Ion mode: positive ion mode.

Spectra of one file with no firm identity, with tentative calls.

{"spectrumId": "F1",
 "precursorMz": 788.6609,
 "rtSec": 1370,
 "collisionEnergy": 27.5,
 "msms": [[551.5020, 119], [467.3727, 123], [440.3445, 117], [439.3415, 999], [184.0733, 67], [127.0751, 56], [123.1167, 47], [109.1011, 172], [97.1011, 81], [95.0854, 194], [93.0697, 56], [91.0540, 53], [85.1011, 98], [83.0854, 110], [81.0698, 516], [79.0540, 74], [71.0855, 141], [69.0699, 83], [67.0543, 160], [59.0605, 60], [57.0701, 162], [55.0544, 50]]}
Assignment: Fragments with one fitting formula: 127.0751 C7H11O2+, 109.1011 C8H13+, 97.1011 C7H13+, 95.0854 C7H11+, 93.0697 C7H9+, 91.0540 C7H7+, 85.1011 C6H13+, 83.0854 C6H11+, 81.0698 C6H9+, 79.0540 C6H7+, 71.0855 C5H11+, 69.0699 C5H9+, 67.0543 C5H7+, 59.0605 C2H7N2+, 57.0701 C4H9+, 55.0544 C4H7+.

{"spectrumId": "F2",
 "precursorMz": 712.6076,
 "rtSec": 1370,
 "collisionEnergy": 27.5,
 "msms": [[552.5043, 30], [551.5026, 159, "C35H67O4+"], [467.3717, 69, "C28H51O5+"], [440.3449, 128], [439.3412, 999, "C26H47O5+"], [411.3115, 28], [313.2732, 28], [239.2362, 39], [127.0752, 45, "C7H11O2+"], [123.1167, 46], [109.1011, 150, "C8H13+"], [102.1276, 50], [97.1010, 42, "C7H13+"], [95.0854, 148, "C7H11+"], [85.1011, 75, "C6H13+"], [83.0854, 88, "C6H11+"], [81.0698, 449, "C6H9+"], [79.0542, 39], [71.0855, 138, "C5H11+"], [69.0700, 45, "C5H9+"], [67.0543, 95, "C5H7+"], [57.0701, 125, "C4H9+"]]}
Assignment: Ion formula probably C42H82NO7+.

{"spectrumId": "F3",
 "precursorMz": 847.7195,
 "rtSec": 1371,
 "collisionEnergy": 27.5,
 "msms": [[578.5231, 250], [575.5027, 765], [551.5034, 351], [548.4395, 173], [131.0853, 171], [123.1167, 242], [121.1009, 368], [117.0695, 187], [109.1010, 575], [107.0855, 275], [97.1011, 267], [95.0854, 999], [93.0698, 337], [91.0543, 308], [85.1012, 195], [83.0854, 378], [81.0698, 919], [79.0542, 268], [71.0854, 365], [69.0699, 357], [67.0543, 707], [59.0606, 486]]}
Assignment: Fragments with one fitting formula: 131.0853 C10H11+, 117.0695 C9H9+, 109.1010 C8H13+, 107.0855 C8H11+, 97.1011 C7H13+, 95.0854 C7H11+, 93.0698 C7H9+, 91.0543 C7H7+, 85.1012 C6H13+, 83.0854 C6H11+, 81.0698 C6H9+, 79.0542 C6H7+, 71.0854 C5H11+, 69.0699 C5H9+, 67.0543 C5H7+, 59.0606 C2H7N2+.

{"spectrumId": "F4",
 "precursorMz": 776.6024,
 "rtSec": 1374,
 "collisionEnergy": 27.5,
 "msms": [[479.3698, 285], [477.3563, 608, "C29H49O5+"], [467.3729, 281, "C28H51O5+"], [131.0853, 240, "C10H11+"], [121.1010, 302], [119.0853, 243, "C9H11+"], [117.0698, 343, "C9H9+"], [111.0804, 276, "C7H11O+"], [109.1010, 926, "C8H13+"], [107.0850, 249, "C8H11+"], [97.1011, 347, "C7H13+"], [95.0854, 894, "C7H11+"], [95.0489, 277, "C6H7O+"], [93.0697, 590, "C7H9+"], [91.0541, 568, "C7H7+"], [83.0855, 422, "C6H11+"], [81.0697, 974, "C6H9+"], [79.0541, 451, "C6H7+"], [71.0855, 364, "C5H11+"], [69.0698, 464, "C5H9+"], [67.0543, 999, "C5H7+"], [57.0700, 399, "C4H9+"]]}
Assignment: Ion formula probably C46H82NO8+.

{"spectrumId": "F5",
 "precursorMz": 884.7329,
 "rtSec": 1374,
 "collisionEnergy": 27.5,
 "msms": [[535.4321, 234], [229.1592, 269, "C16H21O+"], [145.1010, 217, "C11H13+"], [135.1165, 223, "C10H15+"], [133.1009, 354, "C10H13+"], [131.0855, 433, "C10H11+"], [129.0700, 240, "C10H9+"], [121.1007, 408], [119.0857, 278, "C9H11+"], [117.0698, 573, "C9H9+"], [109.1013, 440, "C8H13+"], [107.0854, 295, "C8H11+"], [105.0698, 386, "C8H9+"], [95.0853, 864, "C7H11+"], [93.0698, 578, "C7H9+"], [91.0541, 660, "C7H7+"], [85.1011, 203, "C6H13+"], [83.0855, 440, "C6H11+"], [81.0698, 999, "C6H9+"], [79.0542, 571, "C6H7+"], [69.0699, 382, "C5H9+"], [67.0544, 629, "C5H7+"]]}
Assignment: Ion formula probably C55H98NO7+.

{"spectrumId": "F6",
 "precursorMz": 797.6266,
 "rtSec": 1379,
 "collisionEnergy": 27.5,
 "msms": [[797.6189, 347, "C48H86NaO7+ precursor"], [515.3676, 356], [497.4079, 180], [494.3911, 182], [493.3847, 187, "C28H54NaO5+"], [467.3726, 209, "C28H51O5+"], [195.0988, 431, "C9H16NaO3+"], [181.0464, 245, "C7H10NaO4+"], [135.1169, 207, "C10H15+"], [121.1011, 268], [109.1011, 963, "C8H13+"], [107.0855, 247, "C8H11+"], [97.1011, 266, "C7H13+"], [95.0854, 818, "C7H11+"], [93.0698, 291, "C7H9+"], [83.0853, 426, "C6H11+"], [81.0698, 731, "C6H9+"], [79.0540, 211, "C6H7+"], [71.0854, 194, "C5H11+"], [69.0700, 467, "C5H9+"], [67.0543, 999, "C5H7+"], [57.0701, 346, "C4H9+"]]}
Assignment: Ion formula probably C48H86NaO7+. Class: Glycerolipids.

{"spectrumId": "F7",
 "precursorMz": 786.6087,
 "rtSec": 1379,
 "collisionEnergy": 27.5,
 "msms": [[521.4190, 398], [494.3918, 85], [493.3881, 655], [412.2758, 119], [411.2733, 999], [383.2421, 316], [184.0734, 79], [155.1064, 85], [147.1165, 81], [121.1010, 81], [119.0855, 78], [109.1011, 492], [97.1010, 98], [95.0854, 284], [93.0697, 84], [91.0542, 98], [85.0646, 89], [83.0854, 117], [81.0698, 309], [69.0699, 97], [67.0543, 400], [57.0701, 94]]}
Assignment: Fragments with one fitting formula: 155.1064 C9H15O2+, 147.1165 C11H15+, 119.0855 C9H11+, 109.1011 C8H13+, 97.1010 C7H13+, 95.0854 C7H11+, 93.0697 C7H9+, 91.0542 C7H7+, 85.0646 C5H9O+, 83.0854 C6H11+, 81.0698 C6H9+, 69.0699 C5H9+, 67.0543 C5H7+, 57.0701 C4H9+.

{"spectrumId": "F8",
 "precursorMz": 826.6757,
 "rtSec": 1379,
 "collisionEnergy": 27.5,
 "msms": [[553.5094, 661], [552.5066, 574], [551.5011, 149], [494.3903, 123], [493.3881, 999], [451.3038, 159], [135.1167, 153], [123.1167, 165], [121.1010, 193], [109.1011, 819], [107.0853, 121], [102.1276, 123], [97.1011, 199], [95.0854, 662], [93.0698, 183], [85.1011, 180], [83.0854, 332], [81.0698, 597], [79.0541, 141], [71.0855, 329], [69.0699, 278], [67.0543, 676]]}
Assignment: Fragments with one fitting formula: 135.1167 C10H15+, 109.1011 C8H13+, 107.0853 C8H11+, 102.1276 C6H16N+, 97.1011 C7H13+, 95.0854 C7H11+, 93.0698 C7H9+, 85.1011 C6H13+, 83.0854 C6H11+, 81.0698 C6H9+, 79.0541 C6H7+, 71.0855 C5H11+, 69.0699 C5H9+, 67.0543 C5H7+.

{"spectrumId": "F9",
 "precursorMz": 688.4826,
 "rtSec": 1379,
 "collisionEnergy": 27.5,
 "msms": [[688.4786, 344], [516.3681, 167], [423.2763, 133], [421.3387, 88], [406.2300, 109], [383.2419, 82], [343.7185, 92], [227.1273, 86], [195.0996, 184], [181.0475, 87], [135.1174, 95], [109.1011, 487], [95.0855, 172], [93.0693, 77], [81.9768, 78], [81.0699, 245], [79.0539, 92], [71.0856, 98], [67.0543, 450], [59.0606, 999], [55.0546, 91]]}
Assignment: Fragments with one fitting formula: 109.1011 C8H13+, 95.0855 C7H11+, 93.0693 C7H9+, 81.0699 C6H9+, 79.0539 C6H7+, 71.0856 C5H11+, 67.0543 C5H7+, 59.0606 C2H7N2+, 55.0546 C4H7+.

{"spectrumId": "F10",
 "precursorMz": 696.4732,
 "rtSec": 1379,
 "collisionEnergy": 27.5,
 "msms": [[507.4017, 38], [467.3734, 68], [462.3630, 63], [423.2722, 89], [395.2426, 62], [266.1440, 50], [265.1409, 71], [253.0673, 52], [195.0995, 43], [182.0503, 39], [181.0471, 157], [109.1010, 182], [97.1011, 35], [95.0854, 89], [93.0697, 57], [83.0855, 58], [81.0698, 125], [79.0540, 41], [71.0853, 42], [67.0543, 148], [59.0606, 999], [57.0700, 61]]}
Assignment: Fragments with one fitting formula: 109.1010 C8H13+, 95.0854 C7H11+, 93.0697 C7H9+, 83.0855 C6H11+, 81.0698 C6H9+, 67.0543 C5H7+, 59.0606 C2H7N2+, 57.0700 C4H9+.

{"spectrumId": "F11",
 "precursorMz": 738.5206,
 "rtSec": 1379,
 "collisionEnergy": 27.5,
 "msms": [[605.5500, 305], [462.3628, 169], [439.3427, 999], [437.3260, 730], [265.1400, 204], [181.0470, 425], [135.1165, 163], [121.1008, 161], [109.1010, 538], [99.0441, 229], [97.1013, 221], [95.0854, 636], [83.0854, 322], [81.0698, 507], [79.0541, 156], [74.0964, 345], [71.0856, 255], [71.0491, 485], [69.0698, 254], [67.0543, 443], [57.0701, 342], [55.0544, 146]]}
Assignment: Fragments with one fitting formula: 135.1165 C10H15+, 109.1010 C8H13+, 99.0441 C5H7O2+, 97.1013 C7H13+, 95.0854 C7H11+, 83.0854 C6H11+, 81.0698 C6H9+, 79.0541 C6H7+, 74.0964 C4H12N+, 71.0856 C5H11+, 71.0491 C4H7O+, 69.0698 C5H9+, 67.0543 C5H7+, 57.0701 C4H9+, 55.0544 C4H7+.

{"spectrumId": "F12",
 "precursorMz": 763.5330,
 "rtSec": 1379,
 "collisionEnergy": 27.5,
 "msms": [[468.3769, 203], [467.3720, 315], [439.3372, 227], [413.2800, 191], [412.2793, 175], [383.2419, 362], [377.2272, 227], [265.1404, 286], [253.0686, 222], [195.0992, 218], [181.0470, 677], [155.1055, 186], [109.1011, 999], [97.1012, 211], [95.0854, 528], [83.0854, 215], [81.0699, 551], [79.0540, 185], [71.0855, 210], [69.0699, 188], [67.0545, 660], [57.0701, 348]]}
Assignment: Fragments with one fitting formula: 109.1011 C8H13+, 97.1012 C7H13+, 95.0854 C7H11+, 83.0854 C6H11+, 81.0699 C6H9+, 79.0540 C6H7+, 71.0855 C5H11+, 69.0699 C5H9+, 67.0545 C5H7+, 57.0701 C4H9+.

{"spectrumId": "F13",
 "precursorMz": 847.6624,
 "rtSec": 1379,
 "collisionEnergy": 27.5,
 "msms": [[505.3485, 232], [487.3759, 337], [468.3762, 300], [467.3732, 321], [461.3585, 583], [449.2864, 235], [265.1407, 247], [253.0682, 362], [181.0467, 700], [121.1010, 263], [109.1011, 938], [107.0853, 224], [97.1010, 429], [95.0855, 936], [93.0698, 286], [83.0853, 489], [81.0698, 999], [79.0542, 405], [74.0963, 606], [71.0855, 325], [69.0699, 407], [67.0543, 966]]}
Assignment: Fragments with one fitting formula: 109.1011 C8H13+, 107.0853 C8H11+, 97.1010 C7H13+, 95.0855 C7H11+, 93.0698 C7H9+, 83.0853 C6H11+, 81.0698 C6H9+, 79.0542 C6H7+, 74.0963 C4H12N+, 71.0855 C5H11+, 69.0699 C5H9+, 67.0543 C5H7+.

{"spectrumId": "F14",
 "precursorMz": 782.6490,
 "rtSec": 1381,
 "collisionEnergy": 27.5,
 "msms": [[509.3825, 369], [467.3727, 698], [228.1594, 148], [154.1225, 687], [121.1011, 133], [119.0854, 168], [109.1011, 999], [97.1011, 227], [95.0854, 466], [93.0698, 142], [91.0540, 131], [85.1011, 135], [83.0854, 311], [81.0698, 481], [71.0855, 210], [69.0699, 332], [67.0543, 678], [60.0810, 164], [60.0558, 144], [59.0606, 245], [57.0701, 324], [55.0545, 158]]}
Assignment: Fragments with one fitting formula: 154.1225 C9H16NO+, 119.0854 C9H11+, 109.1011 C8H13+, 97.1011 C7H13+, 95.0854 C7H11+, 93.0698 C7H9+, 91.0540 C7H7+, 85.1011 C6H13+, 83.0854 C6H11+, 81.0698 C6H9+, 71.0855 C5H11+, 69.0699 C5H9+, 67.0543 C5H7+, 60.0810 C3H10N+, 59.0606 C2H7N2+, 57.0701 C4H9+, 55.0545 C4H7+.

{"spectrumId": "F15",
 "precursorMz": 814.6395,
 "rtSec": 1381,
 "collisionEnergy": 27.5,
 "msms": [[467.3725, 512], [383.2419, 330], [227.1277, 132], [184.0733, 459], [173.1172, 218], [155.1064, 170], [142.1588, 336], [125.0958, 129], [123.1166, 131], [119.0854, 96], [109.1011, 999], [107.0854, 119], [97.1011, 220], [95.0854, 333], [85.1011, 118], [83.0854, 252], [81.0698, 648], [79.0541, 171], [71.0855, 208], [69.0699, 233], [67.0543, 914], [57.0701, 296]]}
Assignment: Fragments with one fitting formula: 173.1172 C9H17O3+, 155.1064 C9H15O2+, 142.1588 C9H20N+, 125.0958 C8H13O+, 119.0854 C9H11+, 109.1011 C8H13+, 107.0854 C8H11+, 97.1011 C7H13+, 95.0854 C7H11+, 85.1011 C6H13+, 83.0854 C6H11+, 81.0698 C6H9+, 79.0541 C6H7+, 71.0855 C5H11+, 69.0699 C5H9+, 67.0543 C5H7+, 57.0701 C4H9+.

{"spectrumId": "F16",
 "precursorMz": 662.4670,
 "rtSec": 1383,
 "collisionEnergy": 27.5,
 "msms": [[662.4676, 999, "C31H68NO13+ precursor"], [495.4033, 212, "C30H55O5+"], [490.3591, 354], [467.3705, 121], [439.3422, 164], [411.2737, 133], [406.2275, 188], [405.2235, 163], [383.2410, 322], [327.1797, 341, "C17H27O6+"], [195.0991, 184], [173.1170, 123, "C9H17O3+"], [155.1066, 125, "C9H15O2+"], [110.1043, 165], [109.1011, 858, "C8H13+"], [97.1012, 114, "C7H13+"], [95.0854, 250, "C7H11+"], [83.0854, 129, "C6H11+"], [81.0697, 228, "C6H9+"], [71.0854, 138, "C5H11+"], [67.0543, 544, "C5H7+"], [57.0700, 128, "C4H9+"]]}
Assignment: Ion formula probably C31H68NO13+. This spectrum alone may not be enough to confirm it.
Chance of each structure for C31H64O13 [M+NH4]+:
  22% CCCCCCOCCOCCOCCOCCOCCOCCOCCOCCOCCOCCOCCOCCOC
  78% something else

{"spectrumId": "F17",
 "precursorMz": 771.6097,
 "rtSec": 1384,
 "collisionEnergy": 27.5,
 "msms": [[771.6081, 556, "C46H84NaO7+ precursor"], [515.3696, 299, "C30H52NaO5+"], [497.4085, 207], [489.3532, 217, "C28H50NaO5+"], [468.3763, 281], [467.3721, 405, "C28H51O5+"], [423.2731, 384, "C24H39O6+"], [395.2426, 283, "C22H35O6+"], [195.0991, 620, "C9H16NaO3+"], [181.0468, 471, "C7H10NaO4+"], [121.1007, 219], [109.1011, 999, "C8H13+"], [97.1010, 324, "C7H13+"], [95.0853, 603, "C7H11+"], [93.0697, 208, "C7H9+"], [85.1010, 268, "C6H13+"], [83.0854, 314, "C6H11+"], [81.0698, 691, "C6H9+"], [71.0854, 354, "C5H11+"], [69.0699, 336, "C5H9+"], [67.0543, 990, "C5H7+"], [57.0701, 380, "C4H9+"]]}
Assignment: Ion formula probably C46H84NaO7+.

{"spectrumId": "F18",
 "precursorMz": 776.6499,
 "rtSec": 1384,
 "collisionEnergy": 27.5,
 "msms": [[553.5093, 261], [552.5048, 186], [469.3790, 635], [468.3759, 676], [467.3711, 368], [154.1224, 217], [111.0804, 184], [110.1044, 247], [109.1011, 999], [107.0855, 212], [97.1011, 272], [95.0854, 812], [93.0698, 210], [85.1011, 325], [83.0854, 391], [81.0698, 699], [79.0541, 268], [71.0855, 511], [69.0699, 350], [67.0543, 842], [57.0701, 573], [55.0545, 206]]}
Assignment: Fragments with one fitting formula: 154.1224 C9H16NO+, 111.0804 C7H11O+, 109.1011 C8H13+, 107.0855 C8H11+, 97.1011 C7H13+, 95.0854 C7H11+, 93.0698 C7H9+, 85.1011 C6H13+, 83.0854 C6H11+, 81.0698 C6H9+, 79.0541 C6H7+, 71.0855 C5H11+, 69.0699 C5H9+, 67.0543 C5H7+, 57.0701 C4H9+, 55.0545 C4H7+.

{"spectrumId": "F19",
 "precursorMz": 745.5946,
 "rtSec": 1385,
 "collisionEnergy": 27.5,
 "msms": [[745.5931, 415, "C44H82NaO7+ precursor"], [489.3537, 249, "C28H50NaO5+"], [467.3730, 320, "C28H51O5+"], [412.2767, 207], [383.2421, 390, "C21H35O6+"], [368.2142, 165], [367.2104, 181, "C20H31O6+"], [195.0990, 423, "C9H16NaO3+"], [155.1066, 161, "C9H15O2+"], [119.0853, 167, "C9H11+"], [110.1046, 180], [109.1011, 999, "C8H13+"], [95.0854, 562, "C7H11+"], [93.0696, 182, "C7H9+"], [83.0854, 286, "C6H11+"], [81.0698, 600, "C6H9+"], [79.0541, 157, "C6H7+"], [71.0856, 280, "C5H11+"], [69.0699, 185, "C5H9+"], [67.0543, 931, "C5H7+"], [57.0701, 380, "C4H9+"], [55.0544, 172, "C4H7+"]]}
Assignment: Ion C44H82NaO7+, likely [M+Na]+ of C44H82O7; structure open. Class: Glycerolipids.
Chance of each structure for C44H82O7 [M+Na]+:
  11% CCCCCCCCCCCCCCCC(=O)OCC(COC(=O)CCCCCCCCCCCCCCC)OC(=O)CC(C)C(C)C(C)C=O
  89% something else

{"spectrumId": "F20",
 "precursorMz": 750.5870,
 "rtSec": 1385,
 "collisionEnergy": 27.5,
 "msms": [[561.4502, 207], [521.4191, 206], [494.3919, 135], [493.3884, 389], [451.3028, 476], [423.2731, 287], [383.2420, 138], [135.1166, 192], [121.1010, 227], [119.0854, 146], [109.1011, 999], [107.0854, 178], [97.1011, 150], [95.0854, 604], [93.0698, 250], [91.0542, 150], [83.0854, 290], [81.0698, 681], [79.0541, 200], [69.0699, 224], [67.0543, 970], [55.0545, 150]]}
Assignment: Tentative formulas, best first: C44H80NO8+, score 0.88. The first would be C44H79NO8 as [M+H]+. Under C44H80NO8+: peaks explained: 561.4502 C35H61O5+, 521.4191 C32H57O5+, 493.3884 C30H53O5+, 423.2731 C24H39O6+, 383.2420 C21H35O6+, 135.1166 C10H15+, 119.0854 C9H11+, 109.1011 C8H13+, 107.0854 C8H11+, 97.1011 C7H13+, 95.0854 C7H11+, 93.0698 C7H9+, 91.0542 C7H7+, 83.0854 C6H11+, 81.0698 C6H9+, 79.0541 C6H7+, 69.0699 C5H9+, 67.0543 C5H7+, 55.0545 C4H7+.

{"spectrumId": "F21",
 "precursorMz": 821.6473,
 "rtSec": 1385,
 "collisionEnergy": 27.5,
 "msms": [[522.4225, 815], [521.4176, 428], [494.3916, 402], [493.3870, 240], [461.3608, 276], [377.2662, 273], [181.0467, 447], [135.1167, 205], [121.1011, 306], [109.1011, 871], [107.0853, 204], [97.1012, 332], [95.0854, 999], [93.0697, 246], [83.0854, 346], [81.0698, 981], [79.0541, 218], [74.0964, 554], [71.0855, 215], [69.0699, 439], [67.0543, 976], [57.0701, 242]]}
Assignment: Fragments with one fitting formula: 135.1167 C10H15+, 109.1011 C8H13+, 107.0853 C8H11+, 97.1012 C7H13+, 95.0854 C7H11+, 93.0697 C7H9+, 83.0854 C6H11+, 81.0698 C6H9+, 79.0541 C6H7+, 74.0964 C4H12N+, 71.0855 C5H11+, 69.0699 C5H9+, 67.0543 C5H7+, 57.0701 C4H9+.

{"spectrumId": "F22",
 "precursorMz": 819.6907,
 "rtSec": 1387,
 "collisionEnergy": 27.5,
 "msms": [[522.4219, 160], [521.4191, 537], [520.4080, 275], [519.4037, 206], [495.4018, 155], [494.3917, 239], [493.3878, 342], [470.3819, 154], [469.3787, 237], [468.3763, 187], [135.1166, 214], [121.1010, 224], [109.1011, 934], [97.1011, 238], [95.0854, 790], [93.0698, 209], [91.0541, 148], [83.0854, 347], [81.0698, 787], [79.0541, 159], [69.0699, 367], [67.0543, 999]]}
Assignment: Fragments with one fitting formula: 135.1166 C10H15+, 109.1011 C8H13+, 97.1011 C7H13+, 95.0854 C7H11+, 93.0698 C7H9+, 91.0541 C7H7+, 83.0854 C6H11+, 81.0698 C6H9+, 79.0541 C6H7+, 69.0699 C5H9+, 67.0543 C5H7+.
